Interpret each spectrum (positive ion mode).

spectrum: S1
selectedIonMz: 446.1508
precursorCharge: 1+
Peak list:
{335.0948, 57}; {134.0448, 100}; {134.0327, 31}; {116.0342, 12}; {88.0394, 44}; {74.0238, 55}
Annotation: Small ions: 116.0342 C4H6NO3+, 88.0394 C3H6NO2+, 74.0238 C2H4NO2+. Observed at 79 s.

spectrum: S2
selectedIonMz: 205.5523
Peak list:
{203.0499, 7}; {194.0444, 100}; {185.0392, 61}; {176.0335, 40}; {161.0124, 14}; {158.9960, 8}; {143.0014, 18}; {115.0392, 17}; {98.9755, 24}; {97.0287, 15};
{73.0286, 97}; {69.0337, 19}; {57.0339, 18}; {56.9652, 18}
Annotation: No annotation. Observed at 81 s.

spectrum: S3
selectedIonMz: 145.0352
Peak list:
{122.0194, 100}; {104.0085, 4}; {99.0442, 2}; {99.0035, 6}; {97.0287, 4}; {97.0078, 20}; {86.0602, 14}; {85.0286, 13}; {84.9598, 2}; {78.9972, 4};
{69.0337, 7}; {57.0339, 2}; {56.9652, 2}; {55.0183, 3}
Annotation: Small ions: 85.0286 C4H5O2+, 69.0337 C4H5O+. Observed at 88 s.

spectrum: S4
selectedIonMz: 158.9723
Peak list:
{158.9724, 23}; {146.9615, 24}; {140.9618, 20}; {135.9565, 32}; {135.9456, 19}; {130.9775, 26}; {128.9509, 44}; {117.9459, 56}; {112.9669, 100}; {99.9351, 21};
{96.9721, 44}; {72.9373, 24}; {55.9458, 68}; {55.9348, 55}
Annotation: Reads as inorganic or metal-containing ion. Observed at 64 s.

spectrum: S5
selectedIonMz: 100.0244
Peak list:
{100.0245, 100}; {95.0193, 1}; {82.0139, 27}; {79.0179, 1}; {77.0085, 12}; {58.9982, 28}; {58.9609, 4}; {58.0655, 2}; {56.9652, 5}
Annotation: Likely magnesium adduct ion: MgC2H6NO2+. This scan alone may not settle the call. Observed at 63 s.

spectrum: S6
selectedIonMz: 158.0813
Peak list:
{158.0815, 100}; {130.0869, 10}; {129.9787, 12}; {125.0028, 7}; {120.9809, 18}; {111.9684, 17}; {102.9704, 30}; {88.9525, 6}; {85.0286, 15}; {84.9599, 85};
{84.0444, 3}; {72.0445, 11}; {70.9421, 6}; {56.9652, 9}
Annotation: Composition C7H12NO3+; not identified further. This scan alone may not settle the call. Some main peaks are unassigned, so the spectrum may be mixed. Observed at 98 s.

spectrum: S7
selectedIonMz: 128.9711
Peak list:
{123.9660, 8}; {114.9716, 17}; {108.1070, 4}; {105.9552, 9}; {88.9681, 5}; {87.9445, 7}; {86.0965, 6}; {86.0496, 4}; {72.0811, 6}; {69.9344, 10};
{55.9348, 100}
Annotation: Reads as inorganic or metal-containing ion. Observed at 32 s.

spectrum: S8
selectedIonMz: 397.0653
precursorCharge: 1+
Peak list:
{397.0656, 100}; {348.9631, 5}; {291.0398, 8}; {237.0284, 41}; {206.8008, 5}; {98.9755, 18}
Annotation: Likely calcium adduct ion: CaC12H21O12+. This scan alone may not settle the call. Observed at 78 s.

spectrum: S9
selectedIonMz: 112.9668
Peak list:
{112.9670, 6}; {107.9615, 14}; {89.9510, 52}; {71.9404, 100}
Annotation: Reads as inorganic or metal-containing ion. Observed at 63 s.

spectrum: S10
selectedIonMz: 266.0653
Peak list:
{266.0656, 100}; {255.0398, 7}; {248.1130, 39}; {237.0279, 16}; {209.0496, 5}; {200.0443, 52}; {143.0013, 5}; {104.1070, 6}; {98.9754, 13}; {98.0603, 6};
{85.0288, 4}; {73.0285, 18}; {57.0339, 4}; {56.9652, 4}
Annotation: Small ions: 98.0603 C5H8NO+, 85.0288 C4H5O2+, 73.0285 C3H5O2+, 57.0339 C3H5O+. Observed at 79 s.

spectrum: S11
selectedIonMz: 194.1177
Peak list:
{194.1177, 100} C11H16NO2+ (precursor); {135.0443, 66} C8H7O2+ (loss of C3H9N); {125.0028, 2}; {124.9858, 2}; {107.0494, 25} C7H7O+ (loss of C4H9NO); {92.8627, 2}; {70.0651, 3}; {62.0561, 2}; {58.0655, 14} C3H8N+
Annotation: Tentatively (4-carboxyphenyl)methyl-trimethylazanium, C[N+](C)(C)Cc1ccc(C(=O)O)cc1 or a related isomer (C11H16NO2, [M]+). Observed at 93 s.
Candidates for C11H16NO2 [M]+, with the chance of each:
(4-carboxyphenyl)methyl-trimethylazanium, C[N+](C)(C)Cc1ccc(C(=O)O)cc1 34%
(3-carboxyphenyl)methyl-trimethylazanium, C[N+](C)(C)Cc1cccc(C(=O)O)c1 6%
none of these 60%

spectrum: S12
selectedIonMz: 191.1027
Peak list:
{191.1031, 22} C7H15N2O4+ (precursor); {174.0762, 42} C7H12NO4+ (loss of NH3); {173.0922, 6} C7H13N2O3+ (loss of H2O); {130.0500, 17} C5H8NO3+ (loss of C2H7NO); {128.8947, 4}; {128.0708, 40} C6H10NO2+ (loss of CH5NO2); {122.8675, 4}; {115.9507, 4}; {110.8886, 4}; {84.0446, 86} C4H6NO+;
{82.9627, 4}; {62.0604, 100} C2H8NO+
Annotation: [M+H]+ of C7H14N2O4; best candidate, uncertain: n5-(2-hydroxyethyl)-l-glutamine, NC(CCC(=O)NCCO)C(=O)O. Observed at 86 s.
Candidates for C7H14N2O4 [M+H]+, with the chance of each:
n5-(2-hydroxyethyl)-l-glutamine, NC(CCC(=O)NCCO)C(=O)O 64%
2-amino-5-(2-aminoethoxy)-5-oxopentanoic acid, NCCOC(=O)CCC(N)C(=O)O 12%
none of these 24%

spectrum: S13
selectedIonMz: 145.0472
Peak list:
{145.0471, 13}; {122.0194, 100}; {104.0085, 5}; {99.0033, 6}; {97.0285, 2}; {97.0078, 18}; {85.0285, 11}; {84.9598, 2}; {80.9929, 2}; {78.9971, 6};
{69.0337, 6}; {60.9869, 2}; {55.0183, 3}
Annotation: Composition C4H10NaO4+; not identified further. Some main peaks are unassigned, so the spectrum may be mixed. Observed at 85 s.

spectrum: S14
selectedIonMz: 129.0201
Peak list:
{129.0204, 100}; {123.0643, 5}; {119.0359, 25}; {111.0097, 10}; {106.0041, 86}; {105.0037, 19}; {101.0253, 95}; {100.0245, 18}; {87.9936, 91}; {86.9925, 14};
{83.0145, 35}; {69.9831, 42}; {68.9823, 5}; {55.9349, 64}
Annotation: Losses from the precursor: H2O to 111.0097, CO to 101.0253, CH2O2 to 83.0145. Observed at 66 s.

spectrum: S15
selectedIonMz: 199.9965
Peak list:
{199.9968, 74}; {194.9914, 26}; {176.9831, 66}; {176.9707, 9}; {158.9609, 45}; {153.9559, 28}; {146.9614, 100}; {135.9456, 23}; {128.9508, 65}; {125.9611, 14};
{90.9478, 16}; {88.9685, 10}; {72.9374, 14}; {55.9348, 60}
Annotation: Reads as inorganic or metal-containing ion. Observed at 36 s.

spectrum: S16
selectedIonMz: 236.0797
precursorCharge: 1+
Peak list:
{236.0798, 100} C9H15KN3O2+ (precursor); {192.0902, 8} C8H15KN3+ (loss of CO2); {187.0562, 2}; {177.0664, 10}; {176.0588, 2} C7H11KN3+ (loss of C2H4O2); {162.0429, 4} C6H9KN3+ (loss of C3H6O2); {149.0114, 58} C5H6KN2O+ (loss of C4H9NO); {133.0164, 2}; {104.1072, 4} C5H14NO+
Annotation: [M+K]+ of C9H15N3O2; best candidate, uncertain: Hercynine, C[N+](C)(C)C(Cc1cnc[nH]1)C(=O)[O-]. Another ion of the same compound would help confirm this. Observed at 73 s.

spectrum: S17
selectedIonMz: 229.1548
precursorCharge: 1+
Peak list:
{229.1549, 100} C11H21N2O3+ (precursor); {142.0861, 16} C7H12NO2+ (loss of C4H9NO); {114.0546, 2} C5H8NO2+; {96.0810, 1} C6H10N+; {70.8838, 1}; {70.0653, 24} C4H8N+; {60.0811, 3} C3H10N+; {58.0655, 3} C3H8N+
Annotation: Tentatively Tmap, CC(C(=O)N1CCCC1C(=O)[O-])[N+](C)(C)C or a related isomer (C11H21N2O3, [M]+). Observed at 92 s.
Candidates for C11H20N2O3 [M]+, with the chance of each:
Tmap, CC(C(=O)N1CCCC1C(=O)[O-])[N+](C)(C)C 44%
none of these 56%

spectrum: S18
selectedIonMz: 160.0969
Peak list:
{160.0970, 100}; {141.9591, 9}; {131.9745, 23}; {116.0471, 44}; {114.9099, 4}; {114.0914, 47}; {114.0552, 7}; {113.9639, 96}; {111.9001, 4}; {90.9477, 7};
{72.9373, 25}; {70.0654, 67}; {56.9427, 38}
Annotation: Ion C7H14NO3+, likely [M+H]+ of C7H13NO3; structure open. Observed at 87 s.

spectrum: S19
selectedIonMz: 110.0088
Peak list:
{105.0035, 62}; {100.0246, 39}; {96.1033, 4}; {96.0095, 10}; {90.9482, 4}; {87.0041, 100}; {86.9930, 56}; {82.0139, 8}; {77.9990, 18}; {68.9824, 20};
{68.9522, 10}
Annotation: Likely magnesium adduct ion: MgC3H4NO2+. Observed at 61 s.

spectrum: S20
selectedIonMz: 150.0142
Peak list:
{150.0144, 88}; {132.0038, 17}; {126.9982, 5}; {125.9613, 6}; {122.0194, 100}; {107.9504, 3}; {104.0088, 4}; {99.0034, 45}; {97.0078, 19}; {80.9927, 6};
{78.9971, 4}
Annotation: Losses from the precursor: H2O to 132.0038, CO to 122.0194. Observed at 48 s.

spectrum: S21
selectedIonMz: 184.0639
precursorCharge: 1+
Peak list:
{184.0640, 78} C5H14NO4S+ (precursor); {104.1072, 100} C5H14NO+ choline; {86.0965, 4} C5H12N+ (loss of H2O4S); {60.0812, 11} C3H10N+ protonated trimethylamine
Annotation: Likely choline sulfate, C[N+](C)(C)CCOS(=O)(=O)[O-] (C5H13NO4S, [M+H]+). Class: Organic sulfuric acids and derivatives. Observed at 84 s.
Candidates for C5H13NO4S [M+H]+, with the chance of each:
choline sulfate, C[N+](C)(C)CCOS(=O)(=O)[O-] 82%
none of these 18%

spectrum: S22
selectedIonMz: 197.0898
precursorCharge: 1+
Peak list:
{197.0897, 95} C7H14N2NaO3+ (precursor); {180.0634, 6} C7H11NNaO3+ (loss of NH3); {179.0796, 100} C7H12N2NaO2+ (loss of H2O); {152.0684, 19} C6H11NNaO2+ (loss of CH3NO); {152.0320, 66} C5H7NNaO3+ (loss of C2H7N); {150.9976, 5}; {56.9653, 4}
Annotation: Likely Theanine, CCNC(=O)CCC(N)C(=O)O or a close isomer (C7H14N2O3, [M+Na]+). Observed at 93 s.
Candidates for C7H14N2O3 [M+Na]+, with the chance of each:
Theanine, CCNC(=O)CCC(N)C(=O)O 45%
none of these 55%

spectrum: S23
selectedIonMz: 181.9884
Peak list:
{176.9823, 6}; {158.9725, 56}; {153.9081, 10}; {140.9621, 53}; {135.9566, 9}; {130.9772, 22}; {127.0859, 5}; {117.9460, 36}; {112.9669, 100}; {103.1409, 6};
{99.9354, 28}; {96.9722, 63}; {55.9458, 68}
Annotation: Reads as inorganic or metal-containing ion. Observed at 62 s.

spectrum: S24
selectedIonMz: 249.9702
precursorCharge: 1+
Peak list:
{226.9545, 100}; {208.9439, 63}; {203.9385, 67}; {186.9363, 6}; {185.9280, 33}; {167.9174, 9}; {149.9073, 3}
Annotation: Reads as inorganic or metal-containing ion. Observed at 32 s.

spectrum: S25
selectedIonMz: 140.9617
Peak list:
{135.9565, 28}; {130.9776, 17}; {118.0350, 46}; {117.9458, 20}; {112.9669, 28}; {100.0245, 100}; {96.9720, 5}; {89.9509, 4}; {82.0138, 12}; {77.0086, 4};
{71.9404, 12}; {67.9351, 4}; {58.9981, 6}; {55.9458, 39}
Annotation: Reads as inorganic or metal-containing ion. This scan alone may not settle the call. Observed at 62 s.

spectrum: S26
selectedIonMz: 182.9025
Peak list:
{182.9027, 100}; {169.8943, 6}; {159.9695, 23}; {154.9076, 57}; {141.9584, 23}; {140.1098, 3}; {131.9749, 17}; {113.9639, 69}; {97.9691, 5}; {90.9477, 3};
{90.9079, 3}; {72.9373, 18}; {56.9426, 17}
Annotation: Reads as inorganic or metal-containing ion. Observed at 63 s.

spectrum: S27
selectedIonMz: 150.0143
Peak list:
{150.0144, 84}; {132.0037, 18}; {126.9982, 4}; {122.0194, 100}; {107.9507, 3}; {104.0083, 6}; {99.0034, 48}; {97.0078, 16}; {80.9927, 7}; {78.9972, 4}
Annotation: Losses from the precursor: H2O to 132.0037, CO to 122.0194. Observed at 68 s.

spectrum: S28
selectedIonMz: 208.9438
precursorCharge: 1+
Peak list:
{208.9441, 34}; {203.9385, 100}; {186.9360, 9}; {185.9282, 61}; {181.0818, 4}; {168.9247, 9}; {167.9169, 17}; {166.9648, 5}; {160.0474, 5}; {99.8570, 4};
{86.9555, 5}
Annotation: Reads as inorganic or metal-containing ion. Observed at 31 s.

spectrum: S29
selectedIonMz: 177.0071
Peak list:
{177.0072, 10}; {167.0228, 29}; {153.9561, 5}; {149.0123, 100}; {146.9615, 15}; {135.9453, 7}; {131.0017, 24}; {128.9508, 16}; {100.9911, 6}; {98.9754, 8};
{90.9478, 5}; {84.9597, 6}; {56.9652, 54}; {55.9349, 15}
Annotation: Reads as metal adduct ion. Observed at 88 s.

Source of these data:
Organism: Camellia sinensis
Mass spectrometer: Thermo Q-Exactive Focus
Run details: treatment: Fuzhuan brick tea; time: 1 years storage; material: dark tea leaves; factory: Hunan Baishaxi Tea Factory Co. Ltd
Project: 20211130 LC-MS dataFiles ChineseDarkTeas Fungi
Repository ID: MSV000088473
